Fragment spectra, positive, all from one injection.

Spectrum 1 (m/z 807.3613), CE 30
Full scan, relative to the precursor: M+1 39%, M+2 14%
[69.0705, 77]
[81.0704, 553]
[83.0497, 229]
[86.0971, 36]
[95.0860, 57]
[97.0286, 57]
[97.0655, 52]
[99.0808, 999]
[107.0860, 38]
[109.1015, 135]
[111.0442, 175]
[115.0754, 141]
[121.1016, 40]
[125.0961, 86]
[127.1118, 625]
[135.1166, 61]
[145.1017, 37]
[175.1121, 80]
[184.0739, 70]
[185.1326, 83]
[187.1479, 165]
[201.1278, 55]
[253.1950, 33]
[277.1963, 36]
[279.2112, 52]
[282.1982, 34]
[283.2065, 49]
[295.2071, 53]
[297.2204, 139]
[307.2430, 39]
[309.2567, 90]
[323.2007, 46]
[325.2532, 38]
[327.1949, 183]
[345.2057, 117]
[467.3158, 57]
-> Small ions: 135.1166 C10H15+, 127.1118 C8H15O+, 125.0961 C8H13O+, 115.0754 C6H11O2+, 111.0442 C6H7O2+, 109.1015 C8H13+, 99.0808 C6H11O+, 97.0655 C6H9O+, 97.0286 C5H5O2+, 95.0860 C7H11+, 83.0497 C5H7O+, 81.0704 C6H9+, 69.0705 C5H9+. Retention 12.5 min.

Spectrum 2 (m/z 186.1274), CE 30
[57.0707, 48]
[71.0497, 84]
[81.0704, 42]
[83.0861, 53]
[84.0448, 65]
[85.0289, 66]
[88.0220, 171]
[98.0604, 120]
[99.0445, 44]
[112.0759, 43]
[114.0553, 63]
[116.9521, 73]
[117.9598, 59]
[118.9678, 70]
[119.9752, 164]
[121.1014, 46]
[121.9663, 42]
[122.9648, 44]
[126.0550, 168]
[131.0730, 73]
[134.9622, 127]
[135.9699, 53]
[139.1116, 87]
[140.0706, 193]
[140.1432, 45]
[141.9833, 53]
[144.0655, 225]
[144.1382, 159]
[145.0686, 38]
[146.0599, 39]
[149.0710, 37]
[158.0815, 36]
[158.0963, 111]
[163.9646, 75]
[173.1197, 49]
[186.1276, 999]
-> Mass differences fit C2H4 to 158.0963. Small ions: 158.0963 C11H12N+, 121.1014 C9H13+, 83.0861 C6H11+, 81.0704 C6H9+. Retention 12.5 min.

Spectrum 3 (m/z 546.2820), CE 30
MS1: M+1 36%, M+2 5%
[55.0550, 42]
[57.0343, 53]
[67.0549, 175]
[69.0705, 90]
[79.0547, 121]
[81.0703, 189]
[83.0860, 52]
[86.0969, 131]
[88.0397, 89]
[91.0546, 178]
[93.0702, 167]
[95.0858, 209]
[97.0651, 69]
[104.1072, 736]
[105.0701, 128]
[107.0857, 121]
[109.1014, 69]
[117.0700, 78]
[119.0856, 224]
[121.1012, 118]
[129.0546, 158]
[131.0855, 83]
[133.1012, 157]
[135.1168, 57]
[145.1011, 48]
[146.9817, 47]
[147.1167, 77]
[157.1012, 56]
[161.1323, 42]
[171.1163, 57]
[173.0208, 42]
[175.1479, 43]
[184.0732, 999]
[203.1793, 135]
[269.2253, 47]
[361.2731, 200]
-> A weak lead: LPS 20:4, C26H44NO9P, [M+H]+. Estimated probability 0.52. Retention 12.5 min.
Peaks: m/z 55.0550 C4H7+ | m/z 57.0343 C3H5O+ | m/z 67.0549 C5H7+ | m/z 69.0705 C5H9+ | m/z 79.0547 C6H7+ | m/z 81.0703 C6H9+ | m/z 83.0860 C6H11+ | m/z 86.0969 C5H12N+ | m/z 88.0397 C3H6NO2+ | m/z 91.0546 C7H7+ | m/z 93.0702 C7H9+ | m/z 95.0858 C7H11+ | m/z 97.0651 C6H9O+ | m/z 104.1072 C5H14NO+ | m/z 105.0701 C8H9+ | m/z 107.0857 C8H11+ | m/z 109.1014 C8H13+ | m/z 117.0700 C9H9+ | m/z 119.0856 C9H11+ | m/z 121.1012 C9H13+ | m/z 129.0546 C6H9O3+ | m/z 131.0855 C10H11+ | m/z 133.1012 C10H13+ | m/z 135.1168 C10H15+ | m/z 145.1011 C11H13+ | m/z 147.1167 C11H15+ | m/z 157.1012 C12H13+ | m/z 161.1323 C12H17+ | m/z 171.1163 C13H15+ | m/z 173.0208 C3H10O6P+ | m/z 175.1479 C13H19+ | m/z 184.0732 C5H15NO4P+ | m/z 203.1793 C15H23+ | m/z 361.2731 C23H37O3+

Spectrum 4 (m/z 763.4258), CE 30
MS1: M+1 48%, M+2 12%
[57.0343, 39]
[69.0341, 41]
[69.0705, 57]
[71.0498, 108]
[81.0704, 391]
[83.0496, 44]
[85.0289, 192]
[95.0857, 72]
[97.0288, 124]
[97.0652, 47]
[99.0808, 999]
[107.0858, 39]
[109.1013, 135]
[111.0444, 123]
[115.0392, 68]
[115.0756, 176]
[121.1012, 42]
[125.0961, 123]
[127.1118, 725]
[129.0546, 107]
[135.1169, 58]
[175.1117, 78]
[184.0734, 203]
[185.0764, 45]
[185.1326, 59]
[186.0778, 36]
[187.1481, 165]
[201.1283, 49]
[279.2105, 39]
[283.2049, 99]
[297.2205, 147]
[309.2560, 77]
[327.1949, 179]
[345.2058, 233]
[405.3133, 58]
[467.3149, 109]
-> Ion formula probably C41H63O13+. Estimated probability 0.51. Retention 12.5 min.
Peaks: m/z 69.0341 C4H5O+ | m/z 69.0705 C5H9+ | m/z 71.0498 C4H7O+ | m/z 81.0704 C6H9+ | m/z 83.0496 C5H7O+ | m/z 85.0289 C4H5O2+ | m/z 95.0857 C7H11+ | m/z 97.0288 C5H5O2+ | m/z 97.0652 C6H9O+ | m/z 99.0808 C6H11O+ | m/z 109.1013 C8H13+ | m/z 111.0444 C6H7O2+ | m/z 115.0392 C5H7O3+ | m/z 115.0756 C6H11O2+ | m/z 121.1012 C9H13+ | m/z 125.0961 C8H13O+ | m/z 127.1118 C8H15O+ | m/z 129.0546 C6H9O3+ | m/z 135.1169 C10H15+ | m/z 175.1117 C12H15O+ | m/z 184.0734 C9H12O4+• | m/z 185.1326 C14H17+ | m/z 187.1481 C14H19+ | m/z 201.1283 C14H17O+ | m/z 327.1949 C21H27O3+ | m/z 345.2058 C21H29O4+ | m/z 467.3149 C30H43O4+

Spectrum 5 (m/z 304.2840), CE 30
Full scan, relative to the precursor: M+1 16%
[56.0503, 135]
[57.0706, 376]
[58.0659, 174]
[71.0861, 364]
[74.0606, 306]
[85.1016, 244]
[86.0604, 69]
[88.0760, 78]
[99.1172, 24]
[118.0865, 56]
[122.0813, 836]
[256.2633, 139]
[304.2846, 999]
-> Tentatively N,N-bis(2-hydroxyethyl)tridecan-1-amine oxide, CCCCCCCCCCCCC[N+]([O-])(CCO)CCO or a related isomer (C17H37NO3, [M+H]+). Estimated probability 0.51. Retention 12.4 min.
Peaks: m/z 56.0503 C3H6N+ | m/z 57.0706 C4H9+ | m/z 58.0659 C3H8N+ | m/z 71.0861 C5H11+ | m/z 74.0606 C3H8NO+ | m/z 85.1016 C6H13+ | m/z 86.0604 C4H8NO+ | m/z 88.0760 C4H10NO+ | m/z 118.0865 C5H12NO2+ | m/z 122.0813 C4H12NO3+ | m/z 256.2633 C16H34NO+ loss of CH4O2 | m/z 304.2846 precursor
Ranked candidates for C17H37NO3 [M+H]+: N,N-bis(2-hydroxyethyl)tridecan-1-amine oxide, CCCCCCCCCCCCC[N+]([O-])(CCO)CCO (0.51) | CCCCCCCCCCCC(C)[N+]([O-])(CCO)CCO (in silico) (0.03) | other (0.46)

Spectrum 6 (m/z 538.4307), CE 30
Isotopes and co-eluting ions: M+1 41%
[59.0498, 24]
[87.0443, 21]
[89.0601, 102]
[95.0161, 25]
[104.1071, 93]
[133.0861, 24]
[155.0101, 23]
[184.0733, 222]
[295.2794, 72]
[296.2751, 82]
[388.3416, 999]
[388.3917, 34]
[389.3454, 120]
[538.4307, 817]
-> Ion formula probably C28H60NO8+. The call may need more than this one scan. Estimated probability 0.70. Retention 12.5 min.
Peaks: m/z 184.0733 C9H12O4+• | m/z 388.3416 C22H46NO4+ | m/z 538.4307 precursor

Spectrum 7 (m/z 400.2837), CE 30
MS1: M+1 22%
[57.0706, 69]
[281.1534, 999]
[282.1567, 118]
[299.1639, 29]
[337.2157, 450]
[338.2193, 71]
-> Likely formula C25H34O3 ([M+NH4]+, ion C25H38NO3+). Much of the strong signal is not assigned to this ion. Retention 12.5 min.

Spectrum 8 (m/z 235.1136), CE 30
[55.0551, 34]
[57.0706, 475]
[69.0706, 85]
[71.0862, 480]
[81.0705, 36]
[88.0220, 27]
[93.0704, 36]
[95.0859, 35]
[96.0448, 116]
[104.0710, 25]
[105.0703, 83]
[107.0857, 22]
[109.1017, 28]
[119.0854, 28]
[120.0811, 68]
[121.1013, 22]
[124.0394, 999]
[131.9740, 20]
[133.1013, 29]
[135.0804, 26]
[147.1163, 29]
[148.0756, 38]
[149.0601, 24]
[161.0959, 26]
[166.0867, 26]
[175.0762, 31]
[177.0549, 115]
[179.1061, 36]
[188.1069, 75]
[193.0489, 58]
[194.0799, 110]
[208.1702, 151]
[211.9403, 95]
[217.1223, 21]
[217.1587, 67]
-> Small ions: 105.0703 C8H9+, 71.0862 C5H11+, 69.0706 C5H9+. Retention 12.5 min.

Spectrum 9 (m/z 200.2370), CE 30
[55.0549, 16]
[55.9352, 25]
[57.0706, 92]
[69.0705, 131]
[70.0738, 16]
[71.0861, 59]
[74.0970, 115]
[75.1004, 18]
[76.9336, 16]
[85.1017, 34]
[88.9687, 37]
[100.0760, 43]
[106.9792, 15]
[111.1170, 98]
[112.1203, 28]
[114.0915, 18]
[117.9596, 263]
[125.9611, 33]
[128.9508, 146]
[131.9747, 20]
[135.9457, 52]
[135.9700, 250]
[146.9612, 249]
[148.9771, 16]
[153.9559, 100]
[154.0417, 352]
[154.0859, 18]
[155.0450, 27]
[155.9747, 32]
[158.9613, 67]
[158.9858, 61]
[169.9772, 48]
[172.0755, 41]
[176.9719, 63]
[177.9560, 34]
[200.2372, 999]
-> Ion formula probably C13H30N+. Much of the strong signal is not assigned to this ion. The spectrum may be mixed. Retention 12.5 min.

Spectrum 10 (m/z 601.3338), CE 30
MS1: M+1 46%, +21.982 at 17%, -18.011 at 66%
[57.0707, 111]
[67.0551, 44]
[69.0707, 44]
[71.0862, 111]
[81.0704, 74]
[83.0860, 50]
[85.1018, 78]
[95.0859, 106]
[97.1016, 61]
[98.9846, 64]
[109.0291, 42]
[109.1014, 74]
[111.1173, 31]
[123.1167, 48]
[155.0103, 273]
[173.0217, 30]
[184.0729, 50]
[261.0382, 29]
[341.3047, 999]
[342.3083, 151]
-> Likely the lipid LPI 18:0 (C27H53O12P, [M+H]+). Estimated probability 0.73. Retention 12.5 min.
Peaks: m/z 57.0707 C4H9+ | m/z 67.0551 C5H7+ | m/z 69.0707 C5H9+ | m/z 71.0862 C5H11+ | m/z 81.0704 C6H9+ | m/z 83.0860 C6H11+ | m/z 85.1018 C6H13+ | m/z 95.0859 C7H11+ | m/z 97.1016 C7H13+ | m/z 98.9846 H4O4P+ | m/z 109.0291 C6H5O2+ | m/z 109.1014 C8H13+ | m/z 123.1167 C9H15+ | m/z 155.0103 C3H8O5P+ | m/z 341.3047 C21H41O3+

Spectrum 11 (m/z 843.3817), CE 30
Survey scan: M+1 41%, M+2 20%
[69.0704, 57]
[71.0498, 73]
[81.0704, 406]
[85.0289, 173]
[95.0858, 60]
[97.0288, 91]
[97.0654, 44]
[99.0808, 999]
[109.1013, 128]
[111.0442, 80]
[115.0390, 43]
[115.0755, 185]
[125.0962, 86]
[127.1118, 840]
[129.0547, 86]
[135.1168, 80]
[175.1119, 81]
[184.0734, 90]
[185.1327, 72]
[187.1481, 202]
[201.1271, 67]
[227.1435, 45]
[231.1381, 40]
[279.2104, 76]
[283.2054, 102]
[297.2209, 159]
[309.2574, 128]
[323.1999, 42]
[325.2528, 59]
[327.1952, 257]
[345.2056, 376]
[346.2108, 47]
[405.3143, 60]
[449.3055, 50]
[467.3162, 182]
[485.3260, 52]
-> Small ions: 135.1168 C10H15+, 129.0547 C6H9O3+, 127.1118 C8H15O+, 125.0962 C8H13O+, 115.0755 C6H11O2+, 111.0442 C6H7O2+, 109.1013 C8H13+, 99.0808 C6H11O+, 97.0288 C5H5O2+, 95.0858 C7H11+, 85.0289 C4H5O2+, 81.0704 C6H9+, 71.0498 C4H7O+, 69.0704 C5H9+. Retention 12.5 min.

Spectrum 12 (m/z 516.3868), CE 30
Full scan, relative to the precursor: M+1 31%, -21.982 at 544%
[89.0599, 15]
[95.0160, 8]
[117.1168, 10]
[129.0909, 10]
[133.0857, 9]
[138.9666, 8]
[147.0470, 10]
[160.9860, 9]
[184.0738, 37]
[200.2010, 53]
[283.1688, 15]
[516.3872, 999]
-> Ranked ion formulas (unconfirmed): C26H55NNaO7+, score 0.57. The first would be C26H55NO7 as [M+Na]+. If C26H55NNaO7+: peaks explained: 200.2010 C12H26NO+, 129.0909 C7H13O2+. Retention 12.4 min.

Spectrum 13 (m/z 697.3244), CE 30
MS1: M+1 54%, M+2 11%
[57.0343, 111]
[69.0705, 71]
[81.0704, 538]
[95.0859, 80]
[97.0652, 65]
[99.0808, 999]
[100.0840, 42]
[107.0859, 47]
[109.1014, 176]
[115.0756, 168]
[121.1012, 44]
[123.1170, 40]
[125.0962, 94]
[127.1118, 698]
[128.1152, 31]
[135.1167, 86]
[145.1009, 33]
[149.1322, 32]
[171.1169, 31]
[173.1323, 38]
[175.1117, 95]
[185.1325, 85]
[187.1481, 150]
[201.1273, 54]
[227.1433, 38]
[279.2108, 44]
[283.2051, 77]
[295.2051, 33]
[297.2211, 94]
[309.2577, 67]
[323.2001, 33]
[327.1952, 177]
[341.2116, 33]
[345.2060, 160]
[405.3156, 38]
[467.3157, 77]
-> Small ions: 135.1167 C10H15+, 127.1118 C8H15O+, 125.0962 C8H13O+, 115.0756 C6H11O2+, 109.1014 C8H13+, 99.0808 C6H11O+, 97.0652 C6H9O+, 95.0859 C7H11+, 81.0704 C6H9+, 69.0705 C5H9+. Ranked ion formulas (unconfirmed): C31H53O17+, score 0.40; C35H53O12S+, score 0.11. Retention 12.5 min.

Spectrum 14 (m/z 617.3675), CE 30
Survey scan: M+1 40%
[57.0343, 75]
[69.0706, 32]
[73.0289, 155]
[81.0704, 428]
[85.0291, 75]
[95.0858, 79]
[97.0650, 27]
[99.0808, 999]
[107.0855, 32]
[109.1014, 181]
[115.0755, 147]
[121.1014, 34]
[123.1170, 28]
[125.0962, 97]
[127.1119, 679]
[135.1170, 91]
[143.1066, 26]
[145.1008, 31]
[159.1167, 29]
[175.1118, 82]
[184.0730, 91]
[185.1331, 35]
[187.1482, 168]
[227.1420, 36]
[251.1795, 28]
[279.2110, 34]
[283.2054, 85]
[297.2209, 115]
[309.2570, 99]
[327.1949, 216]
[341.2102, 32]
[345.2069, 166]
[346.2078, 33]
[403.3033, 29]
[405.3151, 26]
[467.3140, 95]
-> Likely formula C35H52O9 ([M+H]+, ion C35H53O9+). Estimated probability 0.71. Retention 12.5 min.
Peaks: m/z 57.0343 C3H5O+ | m/z 73.0289 C3H5O2+ | m/z 81.0704 C6H9+ | m/z 85.0291 C4H5O2+ | m/z 95.0858 C7H11+ | m/z 99.0808 C6H11O+ | m/z 109.1014 C8H13+ | m/z 115.0755 C6H11O2+ | m/z 125.0962 C8H13O+ | m/z 127.1119 C8H15O+ | m/z 135.1170 C10H15+ | m/z 175.1118 C12H15O+ | m/z 187.1482 C14H19+ | m/z 283.2054 C20H27O+ | m/z 297.2209 C21H29O+ | m/z 309.2570 C23H33+ | m/z 327.1949 C21H27O3+ | m/z 345.2069 C21H29O4+

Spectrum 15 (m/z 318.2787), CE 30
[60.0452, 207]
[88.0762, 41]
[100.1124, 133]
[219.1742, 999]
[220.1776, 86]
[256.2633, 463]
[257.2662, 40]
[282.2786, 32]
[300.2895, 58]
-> Ion formula probably C21H36NO+. The call may need more than this one scan. Estimated probability 0.84. The spectrum may be mixed. Retention 12.5 min.
Peaks: m/z 60.0452 C2H6NO+ | m/z 88.0762 C4H10NO+ | m/z 100.1124 C6H14N+ | m/z 219.1742 C15H23O+ loss of C6H13N
Ranked candidates for C21H36NO [M]+: CC(=O)CCCCCCCCCC[N+](C)(C)Cc1ccccc1 (in silico) (0.16) | other (0.84)

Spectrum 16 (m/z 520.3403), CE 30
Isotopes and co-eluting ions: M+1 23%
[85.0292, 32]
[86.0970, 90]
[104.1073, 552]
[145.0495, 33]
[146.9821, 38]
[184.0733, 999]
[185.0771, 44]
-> Likely formula C26H50NO7P ([M+H]+, ion C26H51NO7P+). Class: Glycerophospholipids. Estimated probability 0.95. Retention 12.4 min.
Peaks: m/z 86.0970 C5H12N+ | m/z 104.1073 C5H14NO+ | m/z 184.0733 C5H15NO4P+

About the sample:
Organism or sample type: Mus musculus
Acquired on: Thermo Q Exactive Orbitrap
Time: day 21 after surgery
Strain: C57BL/6
Treatment: sham surgery
Method: positive mode
Material: kidney
Study: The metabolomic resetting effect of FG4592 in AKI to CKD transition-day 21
